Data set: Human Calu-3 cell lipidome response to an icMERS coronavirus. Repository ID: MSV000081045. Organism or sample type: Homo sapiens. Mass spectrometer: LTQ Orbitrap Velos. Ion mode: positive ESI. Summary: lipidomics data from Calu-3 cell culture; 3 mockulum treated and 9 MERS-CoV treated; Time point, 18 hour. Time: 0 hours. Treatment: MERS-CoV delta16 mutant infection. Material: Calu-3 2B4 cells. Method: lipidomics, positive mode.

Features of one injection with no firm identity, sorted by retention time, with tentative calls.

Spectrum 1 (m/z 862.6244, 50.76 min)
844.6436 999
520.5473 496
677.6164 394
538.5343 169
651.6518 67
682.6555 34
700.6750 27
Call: The ion is C46H88NO13+. A better scan would help confirm this.

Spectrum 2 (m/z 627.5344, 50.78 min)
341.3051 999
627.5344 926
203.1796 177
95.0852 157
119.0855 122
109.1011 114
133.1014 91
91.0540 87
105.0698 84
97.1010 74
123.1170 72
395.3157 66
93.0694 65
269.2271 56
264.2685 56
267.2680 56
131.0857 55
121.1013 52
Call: Best ion formula, uncertain: C41H71O4+.
Annotated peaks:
  627.5344: C41H71O4+ precursor
  395.3157: C24H43O4+
  341.3051: C21H41O3+
  269.2271: C20H29+
  267.2680: C18H35O+
  203.1796: C15H23+
  133.1014: C10H13+
  131.0857: C10H11+
  123.1170: C9H15+
  121.1013: C9H13+
  119.0855: C9H11+
  109.1011: C8H13+
  105.0698: C8H9+
  97.1010: C7H13+
  95.0852: C7H11+
  93.0694: C7H9+
  91.0540: C7H7+

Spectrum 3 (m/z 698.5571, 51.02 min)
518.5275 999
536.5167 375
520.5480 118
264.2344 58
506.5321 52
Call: Best ion formula, uncertain: C40H76NO8+. A better scan would help confirm this.
Annotated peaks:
  518.5275: C35H68NO+ (C5H8O7 lost)

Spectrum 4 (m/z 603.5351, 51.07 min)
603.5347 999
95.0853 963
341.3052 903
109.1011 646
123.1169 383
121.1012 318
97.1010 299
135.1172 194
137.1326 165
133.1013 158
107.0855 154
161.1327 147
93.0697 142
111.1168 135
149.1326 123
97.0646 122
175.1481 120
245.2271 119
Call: Likely formula C39H72O5 ([M+H-H2O]+, ion C39H71O4+). Likely class: Glycerolipids.
Annotated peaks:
  603.5347: C39H71O4+ precursor
  341.3052: C21H41O3+
  245.2271: C18H29+
  175.1481: C13H19+
  161.1327: C12H17+
  149.1326: C11H17+
  137.1326: C10H17+
  135.1172: C10H15+
  133.1013: C10H13+
  123.1169: C9H15+
  121.1012: C9H13+
  111.1168: C8H15+
  109.1011: C8H13+
  107.0855: C8H11+
  97.1010: C7H13+
  97.0646: C6H9O+
  95.0853: C7H11+
  93.0697: C7H9+

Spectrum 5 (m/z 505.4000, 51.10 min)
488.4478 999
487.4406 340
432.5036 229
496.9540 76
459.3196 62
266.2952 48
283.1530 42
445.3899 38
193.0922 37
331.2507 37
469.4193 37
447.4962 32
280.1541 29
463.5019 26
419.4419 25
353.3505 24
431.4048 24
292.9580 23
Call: The ion is C30H53N2O4+. A better scan would help confirm this. Some main peaks are unassigned, so the spectrum may be mixed.

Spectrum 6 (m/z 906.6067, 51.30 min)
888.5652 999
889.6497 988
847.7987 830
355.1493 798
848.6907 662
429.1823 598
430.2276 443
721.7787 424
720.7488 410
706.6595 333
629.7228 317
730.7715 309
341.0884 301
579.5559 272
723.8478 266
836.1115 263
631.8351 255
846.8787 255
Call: Best ion formula, uncertain: C47H89NO13P+. A better scan would help confirm this. Some main peaks are unassigned, so the spectrum may be mixed.

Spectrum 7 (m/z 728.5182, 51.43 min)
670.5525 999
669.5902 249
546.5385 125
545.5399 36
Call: The ion is C38H76NNaO8P+. A better scan would help confirm this. Some main peaks are unassigned, so the spectrum may be mixed.

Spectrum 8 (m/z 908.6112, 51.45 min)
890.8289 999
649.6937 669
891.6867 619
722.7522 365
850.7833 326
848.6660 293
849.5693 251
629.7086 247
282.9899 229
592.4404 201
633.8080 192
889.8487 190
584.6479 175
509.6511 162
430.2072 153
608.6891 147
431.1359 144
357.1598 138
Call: Best ion formula, uncertain: C47H89NO13P+. The selected precursor is its M+2 isotope peak.

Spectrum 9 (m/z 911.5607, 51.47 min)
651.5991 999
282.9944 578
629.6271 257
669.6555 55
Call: Likely the lipid PI 38:3 (C47H85O13P, [M+Na]+). A better scan would help confirm this.

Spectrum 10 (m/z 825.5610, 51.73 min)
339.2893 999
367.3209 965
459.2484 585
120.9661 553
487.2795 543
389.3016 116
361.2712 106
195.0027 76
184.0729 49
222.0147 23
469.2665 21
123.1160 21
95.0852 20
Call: Best ion formula, uncertain: C44H83NaO10P+.
Annotated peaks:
  487.2795: C23H45NaO7P+
  459.2484: C21H41NaO7P+
  389.3016: C23H42NaO3+
  367.3209: C23H43O3+
  361.2712: C21H38NaO3+
  339.2893: C21H39O3+
  195.0027: C3H9NaO6P+

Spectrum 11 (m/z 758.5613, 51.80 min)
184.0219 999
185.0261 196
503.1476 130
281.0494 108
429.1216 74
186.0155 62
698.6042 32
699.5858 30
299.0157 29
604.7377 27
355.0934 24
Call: Best ion formula, uncertain: C42H79NO8P+. The selected precursor is its M+2 isotope peak.

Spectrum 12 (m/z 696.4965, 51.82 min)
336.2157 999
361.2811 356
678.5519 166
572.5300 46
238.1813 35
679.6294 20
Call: Likely formula C39H70NO7P ([M+H]+, ion C39H71NO7P+). Likely class: Glycerophospholipids. A better scan would help confirm this.
Annotated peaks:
  336.2157: C19H30NO4+

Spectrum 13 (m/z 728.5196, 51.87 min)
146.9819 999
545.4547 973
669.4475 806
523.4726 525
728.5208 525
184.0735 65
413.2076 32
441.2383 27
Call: Likely formula C38H76NO8P ([M+Na]+, ion C38H76NNaO8P+). Likely class: Glycerophospholipids.
Annotated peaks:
  728.5208: C38H76NNaO8P+ precursor
  669.4475: C35H67NaO8P+ (C3H9N lost)
  523.4726: C33H63O4+
  146.9819: C2H5NaO4P+

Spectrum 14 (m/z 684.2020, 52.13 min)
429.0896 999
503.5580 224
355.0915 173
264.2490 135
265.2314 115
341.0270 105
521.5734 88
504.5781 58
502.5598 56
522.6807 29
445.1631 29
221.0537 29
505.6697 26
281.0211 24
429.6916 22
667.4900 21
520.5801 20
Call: Likely siloxane background ion. A better scan would help confirm this.

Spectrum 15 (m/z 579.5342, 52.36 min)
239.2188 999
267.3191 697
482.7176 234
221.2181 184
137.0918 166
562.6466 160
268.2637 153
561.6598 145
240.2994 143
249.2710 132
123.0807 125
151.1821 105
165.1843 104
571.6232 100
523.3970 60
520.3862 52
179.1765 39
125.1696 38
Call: The ion is C37H71O4+. A better scan would help confirm this.

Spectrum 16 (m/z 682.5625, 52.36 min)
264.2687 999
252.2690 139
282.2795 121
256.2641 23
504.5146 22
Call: Likely the lipid HexCer 34:1;O2 (C40H77NO8, [M+H-H2O]+).
Annotated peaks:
  282.2795: C18H36NO+
  264.2687: C18H34N+
  252.2690: C17H34N+

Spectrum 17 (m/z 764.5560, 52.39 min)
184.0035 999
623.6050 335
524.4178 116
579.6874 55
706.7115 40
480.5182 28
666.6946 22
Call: Tentatively the lipid PC O-36:6 (C44H78NO7P, [M+H]+). A better scan would help confirm this.

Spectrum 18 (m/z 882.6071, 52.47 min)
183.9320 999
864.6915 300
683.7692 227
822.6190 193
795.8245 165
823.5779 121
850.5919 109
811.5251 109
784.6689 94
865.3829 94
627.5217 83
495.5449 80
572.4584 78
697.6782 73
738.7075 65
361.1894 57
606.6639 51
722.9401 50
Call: Best ion formula, uncertain: C45H89NO13P+. This ion alone may not settle the call. Some main peaks are unassigned, so the spectrum may be mixed.

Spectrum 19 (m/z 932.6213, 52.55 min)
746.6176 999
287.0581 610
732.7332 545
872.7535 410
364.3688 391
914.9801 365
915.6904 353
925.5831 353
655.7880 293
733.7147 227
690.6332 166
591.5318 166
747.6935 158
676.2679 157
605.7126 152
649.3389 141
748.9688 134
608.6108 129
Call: Best ion formula, uncertain: C49H91NO13P+. A better scan would help confirm this. Some main peaks are unassigned, so the spectrum may be mixed.

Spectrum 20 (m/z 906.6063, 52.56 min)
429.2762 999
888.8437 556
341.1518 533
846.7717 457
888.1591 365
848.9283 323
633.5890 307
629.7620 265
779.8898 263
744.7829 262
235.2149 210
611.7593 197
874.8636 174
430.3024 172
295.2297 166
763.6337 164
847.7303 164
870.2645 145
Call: Tentatively the lipid PI 38:3 (C47H85O13P, [M+NH4]+).

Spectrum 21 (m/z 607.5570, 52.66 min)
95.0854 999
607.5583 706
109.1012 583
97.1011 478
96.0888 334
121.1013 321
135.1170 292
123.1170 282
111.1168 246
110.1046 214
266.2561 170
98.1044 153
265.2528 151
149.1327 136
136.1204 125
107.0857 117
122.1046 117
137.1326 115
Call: Best ion formula, uncertain: C39H73O4+.

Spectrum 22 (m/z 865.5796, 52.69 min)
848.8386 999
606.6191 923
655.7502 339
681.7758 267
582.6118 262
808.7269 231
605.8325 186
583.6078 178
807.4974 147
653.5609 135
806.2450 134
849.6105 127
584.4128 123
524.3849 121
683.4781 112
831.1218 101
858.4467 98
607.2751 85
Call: Best ion formula, uncertain: C45H86O13P+. This ion alone may not settle the call. Some main peaks are unassigned, so the spectrum may be mixed.

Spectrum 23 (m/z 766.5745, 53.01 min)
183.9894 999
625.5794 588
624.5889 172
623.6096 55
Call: Best ion formula, uncertain: C44H81NO7P+.

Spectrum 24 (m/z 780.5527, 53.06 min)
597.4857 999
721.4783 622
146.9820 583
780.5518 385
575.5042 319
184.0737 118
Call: Likely formula C42H80NO8P ([M+Na]+, ion C42H80NNaO8P+). Likely class: Glycerophospholipids.
Annotated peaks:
  780.5518: C42H80NNaO8P+ precursor
  721.4783: C39H71NaO8P+ (C3H9N lost)
  575.5042: C37H67O4+
  146.9820: C2H5NaO4P+

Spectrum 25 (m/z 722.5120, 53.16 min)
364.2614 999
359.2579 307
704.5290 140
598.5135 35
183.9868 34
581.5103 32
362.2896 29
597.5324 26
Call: Likely formula C41H72NO7P ([M+H]+, ion C41H73NO7P+). Likely class: Glycerophospholipids.
Annotated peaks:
  364.2614: C18H39NO4P+
  359.2579: C23H35O3+
